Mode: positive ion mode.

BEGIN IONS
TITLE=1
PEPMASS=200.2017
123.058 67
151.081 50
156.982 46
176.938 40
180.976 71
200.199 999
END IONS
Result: Best ion formula, uncertain: C12H26NO+. RT 3.3 min.

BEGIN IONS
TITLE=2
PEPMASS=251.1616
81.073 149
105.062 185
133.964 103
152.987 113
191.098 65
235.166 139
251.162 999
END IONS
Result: Best ion formula, uncertain: C15H23O3+. This scan alone may not settle the call. RT 3.9 min.

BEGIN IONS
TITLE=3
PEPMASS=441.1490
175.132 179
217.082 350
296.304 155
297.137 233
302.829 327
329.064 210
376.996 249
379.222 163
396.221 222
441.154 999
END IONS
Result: Best ion formula, uncertain: C22H26NaO8+. This scan alone may not settle the call. RT 3.6 min.

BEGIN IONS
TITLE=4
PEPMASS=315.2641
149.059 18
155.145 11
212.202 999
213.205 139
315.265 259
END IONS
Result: [M+H]+ of C17H34N2O3; best candidate, uncertain: 2-[3-(decanoylamino)propyl-dimethylazaniumyl]acetate, CCCCCCCCCC(=O)NCCC[N+](C)(C)CC(=O)[O-]. (p = 0.54). RT 4.0 min.
Structure candidates for C17H34N2O3 [M+H]+, most likely first: 2-[3-(decanoylamino)propyl-dimethylazaniumyl]acetate, CCCCCCCCCC(=O)NCCC[N+](C)(C)CC(=O)[O-] 54%; none of these 46%

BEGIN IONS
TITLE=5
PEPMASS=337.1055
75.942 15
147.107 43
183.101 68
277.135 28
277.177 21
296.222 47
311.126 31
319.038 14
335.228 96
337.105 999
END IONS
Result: Best ion formula, uncertain: C18H18NaO5+. This ion alone may not settle the call. RT 3.9 min.

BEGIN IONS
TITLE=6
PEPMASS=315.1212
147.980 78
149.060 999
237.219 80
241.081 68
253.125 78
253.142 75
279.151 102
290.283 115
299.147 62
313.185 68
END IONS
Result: Likely formula C18H18O5 ([M+H]+, ion C18H19O5+). This scan alone may not settle the call. (p = 0.77). RT 3.4 min.

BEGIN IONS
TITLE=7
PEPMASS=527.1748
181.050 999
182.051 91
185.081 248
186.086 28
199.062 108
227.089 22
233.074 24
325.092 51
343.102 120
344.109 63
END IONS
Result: Tentatively COc1cc(C(=O)OCC2OC(Oc3cc(OC)c(OC)c(OC)c3)C(O)C(O)C2O)cc(OC)c1O or a related isomer (C24H30O13, [M+H]+). Likely class: Tannins. (p = 0.53). RT 3.3 min.
Structure candidates for C24H30O13 [M+H]+, most likely first: COc1cc(C(=O)OCC2OC(Oc3cc(OC)c(OC)c(OC)c3)C(O)C(O)C2O)cc(OC)c1O 12%; COc1cc(OC)c(OC2OC(COC(=O)c3cc(OC)c(O)c(OC)c3)C(O)C(O)C2O)c(OC)c1 (in silico) 4%; none of these 84%

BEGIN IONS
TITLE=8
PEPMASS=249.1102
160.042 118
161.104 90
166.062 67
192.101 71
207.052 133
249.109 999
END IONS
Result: Best ion formula, uncertain: C12H18NaO4+. This scan alone may not settle the call. RT 3.7 min.

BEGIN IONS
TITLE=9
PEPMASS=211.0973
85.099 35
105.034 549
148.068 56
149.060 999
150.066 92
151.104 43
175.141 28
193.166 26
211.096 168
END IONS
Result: Peaks explained: 149.060 C9H9O2+, 105.034 C7H5O+. [M+H]+ of C11H14O4, probably 2-(2-Hydroxyethoxy)ethyl benzoate, O=C(OCCOCCO)c1ccccc1. (p = 0.75). RT 3.3 min.
Structure candidates for C11H14O4 [M+H]+, most likely first: 2-(2-Hydroxyethoxy)ethyl benzoate, O=C(OCCOCCO)c1ccccc1 75%; none of these 25%

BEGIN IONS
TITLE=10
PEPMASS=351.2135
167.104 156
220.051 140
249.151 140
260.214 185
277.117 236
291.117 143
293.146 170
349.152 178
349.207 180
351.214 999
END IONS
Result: Best ion formula, uncertain: C20H31O5+. This scan alone may not settle the call. Some main peaks are unassigned, so the spectrum may be mixed. RT 3.5 min.

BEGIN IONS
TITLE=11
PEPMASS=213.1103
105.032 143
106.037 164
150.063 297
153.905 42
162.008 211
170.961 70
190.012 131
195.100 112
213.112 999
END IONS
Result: Best ion formula, uncertain: C11H17O4+. This scan alone may not settle the call. RT 3.2 min.

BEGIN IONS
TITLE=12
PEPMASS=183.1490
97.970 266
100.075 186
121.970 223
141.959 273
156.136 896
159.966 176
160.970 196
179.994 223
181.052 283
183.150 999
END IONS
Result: Composition C10H19N2O+; not identified further. This scan alone may not settle the call. Some main peaks are unassigned, so the spectrum may be mixed. RT 3.2 min.

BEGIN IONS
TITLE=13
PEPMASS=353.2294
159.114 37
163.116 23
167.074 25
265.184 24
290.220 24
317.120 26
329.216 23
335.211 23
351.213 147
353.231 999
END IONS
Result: Best ion formula, uncertain: C20H33O5+. This scan alone may not settle the call. RT 4.2 min.

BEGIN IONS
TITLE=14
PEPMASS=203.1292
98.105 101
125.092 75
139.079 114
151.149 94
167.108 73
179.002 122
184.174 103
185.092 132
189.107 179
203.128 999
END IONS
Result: Composition C10H19O4+; not identified further. This scan alone may not settle the call. RT 3.9 min.

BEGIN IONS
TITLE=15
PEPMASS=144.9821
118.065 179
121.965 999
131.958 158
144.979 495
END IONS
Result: Best ion formula, uncertain: C5H2N2NaS+. This scan alone may not settle the call. Some main peaks are unassigned, so the spectrum may be mixed. RT 3.4 min.

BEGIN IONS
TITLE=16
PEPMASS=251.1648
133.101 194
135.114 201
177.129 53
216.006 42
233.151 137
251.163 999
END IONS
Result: Composition C15H23O3+; not identified further. This scan alone may not settle the call. RT 3.4 min.

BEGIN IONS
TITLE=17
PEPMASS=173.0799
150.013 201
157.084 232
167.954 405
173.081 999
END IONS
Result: Best ion formula, uncertain: C8H13O4+. This scan alone may not settle the call. RT 3.5 min.

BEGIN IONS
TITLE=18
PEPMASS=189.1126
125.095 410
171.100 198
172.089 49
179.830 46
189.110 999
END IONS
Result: Likely formula C9H16O4 ([M+H]+, ion C9H17O4+). (p = 0.74). RT 3.1 min.
Structure candidates for C9H16O4 [M+H]+, most likely first: Azelaic acid, O=C(O)CCCCCCCC(=O)O 32%; none of these 68%

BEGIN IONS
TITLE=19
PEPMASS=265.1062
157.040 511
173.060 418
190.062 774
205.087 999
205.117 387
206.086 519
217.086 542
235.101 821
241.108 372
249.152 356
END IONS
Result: Main product ions: 217.086 C13H13O3+, 205.087 C12H13O3+, 173.060 C11H9O2+. Best ion formula, uncertain: C14H17O5+. RT 3.6 min.

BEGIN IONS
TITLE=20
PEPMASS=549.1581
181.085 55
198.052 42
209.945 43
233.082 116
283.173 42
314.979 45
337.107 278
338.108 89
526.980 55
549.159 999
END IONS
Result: Best ion formula, uncertain: C24H30NaO13+. This scan alone may not settle the call. RT 3.3 min.

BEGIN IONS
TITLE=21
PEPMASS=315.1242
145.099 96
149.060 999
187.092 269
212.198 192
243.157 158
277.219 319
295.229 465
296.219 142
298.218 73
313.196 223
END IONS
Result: Best ion formula, uncertain: C18H19O5+. This scan alone may not settle the call. Some main peaks are unassigned, so the spectrum may be mixed. RT 4.2 min.

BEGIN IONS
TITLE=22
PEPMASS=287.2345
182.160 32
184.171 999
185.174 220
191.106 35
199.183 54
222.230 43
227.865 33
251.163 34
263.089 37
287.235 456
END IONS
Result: Best ion formula, uncertain: C15H31N2O3+. This scan alone may not settle the call. RT 3.2 min.

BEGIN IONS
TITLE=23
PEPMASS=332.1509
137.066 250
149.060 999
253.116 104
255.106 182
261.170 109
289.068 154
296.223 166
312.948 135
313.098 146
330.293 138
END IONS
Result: Composition C18H22NO5+; not identified further. This scan alone may not settle the call. RT 3.5 min.

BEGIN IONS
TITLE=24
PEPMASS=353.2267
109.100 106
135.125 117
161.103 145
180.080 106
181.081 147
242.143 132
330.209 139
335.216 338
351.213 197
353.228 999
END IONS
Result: Candidate ion formulas, none certain: C15H33N2O7+, score 0.65. The first would be C15H32N2O7 as [M+H]+. Neutral losses: H2O to 335.216. RT 3.2 min.

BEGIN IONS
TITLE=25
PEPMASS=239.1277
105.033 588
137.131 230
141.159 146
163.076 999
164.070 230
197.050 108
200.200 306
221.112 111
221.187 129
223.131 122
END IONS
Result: Peaks explained: 163.076 C10H11O2+, 105.033 C7H5O+. Best ion formula, uncertain: C13H19O4+. (p = 0.73). RT 4.0 min.
Structure candidates for C13H18O4 [M+H]+, most likely first: 2-(2-hydroxypropoxy)propyl benzoate, CC(O)COC(C)COC(=O)c1ccccc1 14%; 1-(2-hydroxypropoxy)propan-2-yl benzoate, CC(O)COCC(C)OC(=O)c1ccccc1 4%; 2-(1-hydroxypropan-2-yloxy)propyl benzoate, CC(CO)OC(C)COC(=O)c1ccccc1 4%; none of these 78%

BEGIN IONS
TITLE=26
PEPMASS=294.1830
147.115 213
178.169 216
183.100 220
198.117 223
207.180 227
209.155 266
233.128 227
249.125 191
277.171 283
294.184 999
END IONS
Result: Best ion formula, uncertain: C20H24NO+. This scan alone may not settle the call. Some main peaks are unassigned, so the spectrum may be mixed. RT 4.2 min.

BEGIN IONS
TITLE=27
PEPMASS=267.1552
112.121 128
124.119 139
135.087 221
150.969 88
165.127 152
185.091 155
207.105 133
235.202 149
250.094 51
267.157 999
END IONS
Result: Best ion formula, uncertain: C13H24NaO4+. This scan alone may not settle the call. RT 4.0 min.

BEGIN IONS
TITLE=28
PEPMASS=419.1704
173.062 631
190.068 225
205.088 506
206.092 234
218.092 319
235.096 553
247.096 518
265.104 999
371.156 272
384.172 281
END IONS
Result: Composition C22H27O8+; not identified further. This scan alone may not settle the call. Some main peaks are unassigned, so the spectrum may be mixed. RT 3.6 min.

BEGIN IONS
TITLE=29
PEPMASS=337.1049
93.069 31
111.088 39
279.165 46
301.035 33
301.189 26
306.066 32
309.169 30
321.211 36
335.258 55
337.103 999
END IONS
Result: Best ion formula, uncertain: C18H18NaO5+. This ion alone may not settle the call. RT 3.3 min.

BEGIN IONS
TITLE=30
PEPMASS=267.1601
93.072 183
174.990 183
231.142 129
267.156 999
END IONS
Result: Best ion formula, uncertain: C15H23O4+. This scan alone may not settle the call. RT 3.9 min.

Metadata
Organism: Homo sapiens
Acquired on: maXis
Preparation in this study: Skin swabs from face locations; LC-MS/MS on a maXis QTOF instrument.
Treatment: Colgate facial cleanser
Time: day 14, 24 hours after use
Material: facial skin swab
Project: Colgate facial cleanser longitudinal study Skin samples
